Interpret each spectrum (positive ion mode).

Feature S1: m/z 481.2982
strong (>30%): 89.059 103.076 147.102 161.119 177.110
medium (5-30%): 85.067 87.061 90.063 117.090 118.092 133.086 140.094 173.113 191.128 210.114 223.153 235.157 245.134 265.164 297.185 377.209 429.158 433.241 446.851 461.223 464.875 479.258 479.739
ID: Small ions: 89.059 C4H9O2+, 85.067 C5H9O+. No formula scored well. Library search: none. RT 4.5 min.

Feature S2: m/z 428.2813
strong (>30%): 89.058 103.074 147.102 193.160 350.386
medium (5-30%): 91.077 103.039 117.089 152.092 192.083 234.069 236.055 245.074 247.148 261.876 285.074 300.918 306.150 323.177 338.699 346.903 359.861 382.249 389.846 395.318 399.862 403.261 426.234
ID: Small ions: 91.077 C4H11O2+, 89.058 C4H9O2+. No formula scored well. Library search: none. RT 4.2 min.

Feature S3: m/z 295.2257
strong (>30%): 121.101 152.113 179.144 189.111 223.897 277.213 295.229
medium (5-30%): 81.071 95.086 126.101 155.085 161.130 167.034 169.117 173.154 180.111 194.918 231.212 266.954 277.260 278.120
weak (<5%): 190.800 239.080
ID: Ion formula C18H31O3+; adduct and structure open. A better scan would help confirm this. RT 4.2 min.

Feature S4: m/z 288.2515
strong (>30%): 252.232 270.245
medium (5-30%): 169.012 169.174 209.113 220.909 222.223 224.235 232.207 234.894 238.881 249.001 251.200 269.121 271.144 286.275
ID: Tentative composition C16H34NO3+. RT 4.3 min.

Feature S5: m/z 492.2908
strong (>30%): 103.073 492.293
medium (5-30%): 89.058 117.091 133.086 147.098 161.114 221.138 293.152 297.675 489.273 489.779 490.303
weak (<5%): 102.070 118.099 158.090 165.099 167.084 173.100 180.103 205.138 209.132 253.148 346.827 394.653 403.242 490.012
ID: Small ions: 118.099 C4H12N3O+, 89.058 C4H9O2+. No formula scored well. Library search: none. RT 4.5 min.

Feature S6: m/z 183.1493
strong (>30%): 96.080 [C6H10N+ (loss of C4H9NO)] 111.117 [C8H15+ (loss of C2H4N2O)] 138.127 [C9H16N+ (loss of CH3NO)] 159.970 165.138 [C10H17N2+ (loss of H2O)] 183.149 [C10H19N2O+ (precursor)]
medium (5-30%): 121.100 [C9H13+ (loss of CH6N2O)] 131.973 132.976 141.921 141.957 156.138 [C9H18NO+ (loss of HCN)] 164.087 166.957 166.981 169.178 177.977
ID: C10H19N2O+; most likely C10H18N2O as [M+H]+. No structure assigned. RT 4.3 min.

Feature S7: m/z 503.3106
strong (>30%): 89.060 [C4H9O2+ (piece *CCOCCO)] 103.076 [C5H11O2+] 117.092 [C6H13O2+] 133.086 [C6H13O3+ (piece *CCOCCOCCO)] 147.102 [C7H15O3+] 177.110
medium (5-30%): 105.084 118.082 129.095 134.093 161.118 [C8H17O3+] 175.098 [C8H15O4+] 175.143 178.116 191.127 [C9H19O4+] 199.099 202.116 207.120 219.162 221.139 [C10H21O5+ (piece *CCOCCOCCOCCOCCO)] 239.140 253.108 [C13H17O5+] 275.165 [C17H23O3+] 283.179 297.196 363.202 403.230 [C20H35O8+ (loss of C2H12O4)] 500.298
ID: Likely undecaethylene glycol, OCCOCCOCCOCCOCCOCCOCCOCCOCCOCCOCCO (C22H46O12, [M+H]+). RT 4.5 min.
Chance of each structure for C22H46O12 [M+H]+: undecaethylene glycol, OCCOCCOCCOCCOCCOCCOCCOCCOCCOCCOCCO (0.82) | something else (0.18)

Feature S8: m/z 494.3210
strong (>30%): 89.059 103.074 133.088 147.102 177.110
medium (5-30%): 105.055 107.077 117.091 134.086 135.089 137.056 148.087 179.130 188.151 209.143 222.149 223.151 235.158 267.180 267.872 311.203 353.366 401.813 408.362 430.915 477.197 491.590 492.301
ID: Small ions: 89.059 C4H9O2+. No formula scored well. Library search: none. RT 4.3 min.

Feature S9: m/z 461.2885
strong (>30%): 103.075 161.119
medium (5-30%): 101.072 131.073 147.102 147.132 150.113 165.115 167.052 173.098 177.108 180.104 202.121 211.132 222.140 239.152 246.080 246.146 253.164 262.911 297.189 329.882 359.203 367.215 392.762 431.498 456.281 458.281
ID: Small ions: 101.072 C4H9N2O+. No formula scored well. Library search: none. RT 4.2 min.

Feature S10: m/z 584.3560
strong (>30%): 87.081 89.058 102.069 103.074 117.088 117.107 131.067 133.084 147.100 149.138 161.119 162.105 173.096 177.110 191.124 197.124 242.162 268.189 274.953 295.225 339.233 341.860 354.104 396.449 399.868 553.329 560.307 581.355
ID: Small ions: 149.138 C5H17N4O+, 89.058 C4H9O2+. No formula scored well. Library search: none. RT 4.4 min.

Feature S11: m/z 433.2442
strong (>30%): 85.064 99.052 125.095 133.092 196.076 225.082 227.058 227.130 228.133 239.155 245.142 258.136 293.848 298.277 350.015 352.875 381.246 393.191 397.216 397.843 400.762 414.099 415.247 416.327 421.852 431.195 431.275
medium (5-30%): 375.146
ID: Ion formula C21H37O9+; adduct and structure open. A better scan would help confirm this. Much of the strong signal is not assigned to this ion. RT 4.3 min.

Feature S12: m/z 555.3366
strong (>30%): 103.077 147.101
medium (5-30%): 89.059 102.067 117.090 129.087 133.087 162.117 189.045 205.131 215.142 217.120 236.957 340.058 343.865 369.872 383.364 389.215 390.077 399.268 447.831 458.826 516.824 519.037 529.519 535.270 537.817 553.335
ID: Tentative composition C26H51O12+. Much of the strong signal is not assigned to this ion. RT 4.2 min.

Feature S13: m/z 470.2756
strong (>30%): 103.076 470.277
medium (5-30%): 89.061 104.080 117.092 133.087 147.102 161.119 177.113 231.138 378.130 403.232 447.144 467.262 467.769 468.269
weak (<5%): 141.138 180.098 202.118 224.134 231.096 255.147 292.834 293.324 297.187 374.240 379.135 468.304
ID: Small ions: 141.138 C8H17N2+, 89.061 C4H9O2+. No formula scored well. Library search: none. RT 4.4 min.

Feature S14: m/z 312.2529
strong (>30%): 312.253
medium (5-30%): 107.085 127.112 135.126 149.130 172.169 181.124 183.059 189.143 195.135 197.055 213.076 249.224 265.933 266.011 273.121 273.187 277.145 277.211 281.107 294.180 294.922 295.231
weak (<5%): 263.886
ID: Tentative composition C18H34NO3+. Much of the strong signal is not assigned to this ion. RT 4.2 min.

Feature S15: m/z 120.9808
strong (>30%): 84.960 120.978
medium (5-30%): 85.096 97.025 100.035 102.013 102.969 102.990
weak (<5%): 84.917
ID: Reads as inorganic or metal-containing ion. A better scan would help confirm this. RT 4.1 min.

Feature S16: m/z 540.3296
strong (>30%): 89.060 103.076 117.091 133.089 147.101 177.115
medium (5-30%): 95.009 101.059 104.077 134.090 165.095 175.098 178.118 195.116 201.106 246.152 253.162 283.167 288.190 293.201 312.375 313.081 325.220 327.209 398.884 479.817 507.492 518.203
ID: Small ions: 89.060 C4H9O2+. No formula scored well. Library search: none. RT 4.3 min.

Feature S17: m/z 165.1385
strong (>30%): 111.117 [C8H15+ (loss of C2H2N2)] 138.129 [C9H16N+ (loss of HCN)] 165.139 [C10H17N2+ (precursor)]
medium (5-30%): 93.070 [C7H9+ (loss of C3H8N2)] 100.990 112.118 116.002 121.101 [C9H13+ (loss of CH4N2)] 139.133
ID: C10H17N2+; most likely C10H16N2 as [M+H]+. No structure assigned. A better scan would help confirm this. RT 4.3 min.
Chance of each structure for C10H16N2 [M+H]+: 2,5-diisocyano-2,5-dimethylhexane, [C-]#[N+]C(C)(C)CCC(C)(C)[N+]#[C-] (0.25) | 1,8-diisocyanooctane, [C-]#[N+]CCCCCCCC[N+]#[C-] (0.11) | 2,2,5,5-tetramethylhexanedinitrile, CC(C)(C#N)CCC(C)(C)C#N (0.08) | 2,5-diisocyano-2,4-dimethylhexane, [C-]#[N+]C(C)C(C)CC(C)(C)[N+]#[C-] (0.04) | something else (0.52)

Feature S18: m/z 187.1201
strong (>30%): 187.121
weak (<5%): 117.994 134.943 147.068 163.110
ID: Tentative composition C10H16N2Na+. This ion alone may not settle the call. RT 4.3 min.

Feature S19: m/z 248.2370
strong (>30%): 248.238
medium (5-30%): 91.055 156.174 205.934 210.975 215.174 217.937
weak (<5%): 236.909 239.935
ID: Tentative composition C17H30N+. RT 4.4 min.

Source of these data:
Source: Homo sapiens
Acquired on: maXis
Preparation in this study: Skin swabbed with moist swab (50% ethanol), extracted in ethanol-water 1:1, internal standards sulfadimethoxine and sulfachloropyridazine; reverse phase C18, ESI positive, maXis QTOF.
Sample: extract: ethanol-water 1:1; clinical group: healthy; method: C18 reverse phase, ESI positive, maXis; material: facial skin swab
Dataset: Shiseido skin samples
